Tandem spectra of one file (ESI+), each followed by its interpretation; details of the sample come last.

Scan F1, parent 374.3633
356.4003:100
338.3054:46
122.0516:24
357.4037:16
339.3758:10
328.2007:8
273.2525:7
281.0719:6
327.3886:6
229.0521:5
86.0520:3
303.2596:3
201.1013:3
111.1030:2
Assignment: Best ion formula, uncertain: C22H48NO3+. This ion alone may not settle the call. Much of the strong signal is not assigned to this ion. Retention time: 9.7 min.

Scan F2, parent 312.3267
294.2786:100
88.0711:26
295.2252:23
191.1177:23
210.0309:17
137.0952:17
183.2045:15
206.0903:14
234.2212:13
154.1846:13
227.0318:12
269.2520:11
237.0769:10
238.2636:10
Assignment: Best ion formula, uncertain: C20H42NO+. A better scan would help confirm this. Much of the strong signal is not assigned to this ion. Retention time: 10.2 min.

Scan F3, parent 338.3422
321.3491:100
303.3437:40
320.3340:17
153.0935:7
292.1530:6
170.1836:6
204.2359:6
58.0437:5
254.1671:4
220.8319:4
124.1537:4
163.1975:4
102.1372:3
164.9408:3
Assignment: Best ion formula, uncertain: C22H44NO+. A better scan would help confirm this. Much of the strong signal is not assigned to this ion. Retention time: 9.7 min.

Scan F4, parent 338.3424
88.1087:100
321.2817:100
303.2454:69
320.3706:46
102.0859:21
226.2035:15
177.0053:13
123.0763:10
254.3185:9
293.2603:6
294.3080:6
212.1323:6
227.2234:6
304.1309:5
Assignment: The ion is C22H44NO+. A better scan would help confirm this. Much of the strong signal is not assigned to this ion. Retention time: 10.1 min.

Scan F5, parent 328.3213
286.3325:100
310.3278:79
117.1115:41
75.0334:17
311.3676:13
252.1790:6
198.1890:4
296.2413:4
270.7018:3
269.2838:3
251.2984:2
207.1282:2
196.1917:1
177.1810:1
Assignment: Best ion formula, uncertain: C20H42NO2+. Much of the strong signal is not assigned to this ion. Retention time: 10.1 min.

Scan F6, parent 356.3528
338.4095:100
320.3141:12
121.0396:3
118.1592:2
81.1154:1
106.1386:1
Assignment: The ion is C22H46NO2+. Much of the strong signal is not assigned to this ion. Retention time: 9.8 min.

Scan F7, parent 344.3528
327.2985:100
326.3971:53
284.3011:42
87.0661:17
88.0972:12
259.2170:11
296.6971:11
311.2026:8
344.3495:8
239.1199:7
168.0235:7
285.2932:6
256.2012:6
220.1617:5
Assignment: Best ion formula, uncertain: C21H46NO2+. A better scan would help confirm this. Much of the strong signal is not assigned to this ion. Retention time: 10.2 min.

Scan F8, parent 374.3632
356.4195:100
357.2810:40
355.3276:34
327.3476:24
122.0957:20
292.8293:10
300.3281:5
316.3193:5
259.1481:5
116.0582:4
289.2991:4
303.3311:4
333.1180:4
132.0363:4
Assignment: Best ion formula, uncertain: C22H48NO3+. A better scan would help confirm this. Much of the strong signal is not assigned to this ion. Retention time: 10.2 min.

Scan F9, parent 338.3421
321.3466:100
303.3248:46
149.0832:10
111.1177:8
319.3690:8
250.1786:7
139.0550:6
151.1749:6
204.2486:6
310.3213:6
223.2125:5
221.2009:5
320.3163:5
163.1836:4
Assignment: Best ion formula, uncertain: C22H44NO+. A better scan would help confirm this. Much of the strong signal is not assigned to this ion. Retention time: 9.8 min.

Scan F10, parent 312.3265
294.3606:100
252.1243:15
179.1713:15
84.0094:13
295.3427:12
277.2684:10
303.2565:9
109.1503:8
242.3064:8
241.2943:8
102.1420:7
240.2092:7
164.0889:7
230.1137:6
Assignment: Best ion formula, uncertain: C20H42NO+. A better scan would help confirm this. Much of the strong signal is not assigned to this ion. Retention time: 9.7 min.

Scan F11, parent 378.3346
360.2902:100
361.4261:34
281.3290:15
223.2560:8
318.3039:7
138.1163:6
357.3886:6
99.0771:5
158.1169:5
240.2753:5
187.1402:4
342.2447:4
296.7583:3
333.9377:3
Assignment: The ion is C22H45NNaO2+. This ion alone may not settle the call. Much of the strong signal is not assigned to this ion. Retention time: 10.1 min.

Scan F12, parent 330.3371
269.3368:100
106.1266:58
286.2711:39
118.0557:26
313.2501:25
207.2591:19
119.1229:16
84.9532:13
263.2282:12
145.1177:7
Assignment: Best ion formula, uncertain: C20H44NO2+. Much of the strong signal is not assigned to this ion. Retention time: 10.3 min.

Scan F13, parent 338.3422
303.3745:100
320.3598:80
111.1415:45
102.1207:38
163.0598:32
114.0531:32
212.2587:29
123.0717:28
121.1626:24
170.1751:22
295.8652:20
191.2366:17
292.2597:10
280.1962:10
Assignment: Best ion formula, uncertain: C22H44NO+. A better scan would help confirm this. Much of the strong signal is not assigned to this ion. Retention time: 10.3 min.

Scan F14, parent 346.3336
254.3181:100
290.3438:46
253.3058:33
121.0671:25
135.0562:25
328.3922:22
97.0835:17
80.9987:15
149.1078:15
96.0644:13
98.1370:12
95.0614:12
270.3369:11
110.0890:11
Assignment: No confident match or formula. Retention time: 10.0 min.

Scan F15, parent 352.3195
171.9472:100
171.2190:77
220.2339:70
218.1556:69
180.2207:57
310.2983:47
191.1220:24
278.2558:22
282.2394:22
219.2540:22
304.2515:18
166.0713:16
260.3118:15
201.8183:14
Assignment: The ion is C20H43NNaO2+. This ion alone may not settle the call. Much of the strong signal is not assigned to this ion. Retention time: 9.8 min.

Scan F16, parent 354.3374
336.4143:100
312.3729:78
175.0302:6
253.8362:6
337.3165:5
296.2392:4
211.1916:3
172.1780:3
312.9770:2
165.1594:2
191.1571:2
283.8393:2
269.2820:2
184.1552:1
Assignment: Best ion formula, uncertain: C22H44NO2+. A better scan would help confirm this. Much of the strong signal is not assigned to this ion. Retention time: 10.2 min.

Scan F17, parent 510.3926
104.1072:100 C5H14NO+
510.3929:52 C26H57NO6P+ (precursor)
184.0737:18 C5H15NO4P+
125.0001:3
Assignment: Probably LPC O-18:0, C26H56NO6P, as [M+H]+. (p = 0.75). Retention time: 10.2 min.

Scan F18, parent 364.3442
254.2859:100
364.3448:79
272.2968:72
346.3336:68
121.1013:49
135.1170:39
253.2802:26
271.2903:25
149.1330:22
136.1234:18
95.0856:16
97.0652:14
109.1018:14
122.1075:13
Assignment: Losses from the precursor: H2O to 346.3336. Low-mass fragments fit 149.1330 C11H17+, 135.1170 C10H15+, 121.1013 C9H13+, 109.1018 C8H13+, 97.0652 C6H9O+, 95.0856 C7H11+. Retention time: 10.0 min.

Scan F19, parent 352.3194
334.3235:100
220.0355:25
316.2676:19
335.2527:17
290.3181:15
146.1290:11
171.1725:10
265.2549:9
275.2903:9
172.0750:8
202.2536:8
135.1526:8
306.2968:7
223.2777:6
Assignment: Best ion formula, uncertain: C20H43NNaO2+. This ion alone may not settle the call. Much of the strong signal is not assigned to this ion. Retention time: 9.9 min.

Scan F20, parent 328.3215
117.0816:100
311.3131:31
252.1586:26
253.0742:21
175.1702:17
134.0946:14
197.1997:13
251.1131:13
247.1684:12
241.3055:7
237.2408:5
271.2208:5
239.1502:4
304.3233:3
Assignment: Best ion formula, uncertain: C20H42NO2+. Much of the strong signal is not assigned to this ion. Retention time: 9.6 min.

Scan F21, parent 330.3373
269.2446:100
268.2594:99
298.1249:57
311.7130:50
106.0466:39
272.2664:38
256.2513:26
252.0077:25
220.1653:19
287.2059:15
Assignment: Best ion formula, uncertain: C20H44NO2+. Much of the strong signal is not assigned to this ion. Retention time: 9.8 min.

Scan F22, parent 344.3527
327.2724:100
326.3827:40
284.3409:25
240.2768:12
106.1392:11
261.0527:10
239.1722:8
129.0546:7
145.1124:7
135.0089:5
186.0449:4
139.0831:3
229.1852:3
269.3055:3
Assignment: The ion is C21H46NO2+. A better scan would help confirm this. Much of the strong signal is not assigned to this ion. Retention time: 10.3 min.

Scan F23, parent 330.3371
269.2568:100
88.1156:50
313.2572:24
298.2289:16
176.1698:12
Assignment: The ion is C20H44NO2+. Much of the strong signal is not assigned to this ion. Retention time: 10.0 min.

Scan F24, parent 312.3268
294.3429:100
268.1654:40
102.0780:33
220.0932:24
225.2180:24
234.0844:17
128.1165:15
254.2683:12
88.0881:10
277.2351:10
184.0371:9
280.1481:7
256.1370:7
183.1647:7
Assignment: Best ion formula, uncertain: C20H42NO+. A better scan would help confirm this. Much of the strong signal is not assigned to this ion. Retention time: 9.9 min.

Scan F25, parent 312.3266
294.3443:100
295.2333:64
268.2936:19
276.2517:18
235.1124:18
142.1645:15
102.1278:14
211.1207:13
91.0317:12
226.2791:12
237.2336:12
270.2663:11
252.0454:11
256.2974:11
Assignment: Best ion formula, uncertain: C20H42NO+. A better scan would help confirm this. Much of the strong signal is not assigned to this ion. Retention time: 10.3 min.

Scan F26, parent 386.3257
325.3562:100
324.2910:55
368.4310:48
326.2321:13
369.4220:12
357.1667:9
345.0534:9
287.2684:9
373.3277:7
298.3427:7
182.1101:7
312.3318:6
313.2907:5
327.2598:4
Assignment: Best ion formula, uncertain: C22H44NO4+. A better scan would help confirm this. Much of the strong signal is not assigned to this ion. Retention time: 10.1 min.

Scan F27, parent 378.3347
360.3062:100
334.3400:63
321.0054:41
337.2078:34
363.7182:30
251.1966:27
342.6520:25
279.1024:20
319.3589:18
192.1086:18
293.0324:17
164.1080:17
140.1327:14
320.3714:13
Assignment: The ion is C22H45NNaO2+. This ion alone may not settle the call. Much of the strong signal is not assigned to this ion. Retention time: 9.7 min.

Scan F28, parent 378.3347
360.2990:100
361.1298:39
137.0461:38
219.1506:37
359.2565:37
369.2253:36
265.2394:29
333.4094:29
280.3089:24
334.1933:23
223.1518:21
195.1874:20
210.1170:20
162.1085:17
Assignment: The ion is C22H45NNaO2+. This ion alone may not settle the call. Much of the strong signal is not assigned to this ion. Retention time: 9.9 min.

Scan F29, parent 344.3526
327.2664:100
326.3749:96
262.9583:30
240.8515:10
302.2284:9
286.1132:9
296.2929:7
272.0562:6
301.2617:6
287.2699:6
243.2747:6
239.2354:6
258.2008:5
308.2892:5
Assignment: Best ion formula, uncertain: C21H46NO2+. Much of the strong signal is not assigned to this ion. Retention time: 9.8 min.

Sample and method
Source: Homo sapiens
Mass spectrometer: LTQ Orbitrap Velos
Preparation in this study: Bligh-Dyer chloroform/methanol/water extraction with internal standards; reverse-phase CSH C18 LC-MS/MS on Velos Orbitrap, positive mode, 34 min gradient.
Sample: strain: HEK293T; time: 48 h; material: cells; treatment: viral protein NSP1 plasmid
Project: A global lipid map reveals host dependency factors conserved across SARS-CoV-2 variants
